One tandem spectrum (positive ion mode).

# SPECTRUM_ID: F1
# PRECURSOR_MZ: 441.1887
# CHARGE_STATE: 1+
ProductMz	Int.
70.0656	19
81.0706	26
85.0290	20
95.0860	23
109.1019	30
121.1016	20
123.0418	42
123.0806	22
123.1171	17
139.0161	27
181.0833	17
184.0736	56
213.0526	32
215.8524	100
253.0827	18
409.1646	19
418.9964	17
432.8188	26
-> By mass alone: 123.1171 C9H15+, 121.1016 C9H13+, 109.1019 C8H13+, 95.0860 C7H11+, 85.0290 C4H5O2+, 81.0706 C6H9+, 70.0656 C4H8N+. Formula: undetermined. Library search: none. The spectrum may be mixed. It comes off at 1.5 min.

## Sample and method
Source: Danio rerio
Acquired on: Thermo Q Exactive HF-X Orbitrap
Study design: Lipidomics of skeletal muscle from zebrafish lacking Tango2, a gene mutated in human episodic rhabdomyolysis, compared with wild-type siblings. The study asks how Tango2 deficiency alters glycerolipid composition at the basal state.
Sample metadata: method: reversed phase C18, positive/negative switching, lipidomics; genotype: tango2 mutant; time: 4 weeks; material: muscle; chromatography: Reversed phase; ACQUITY UPLC BEH C18 (100 x 2.1mm,1.7um)
Data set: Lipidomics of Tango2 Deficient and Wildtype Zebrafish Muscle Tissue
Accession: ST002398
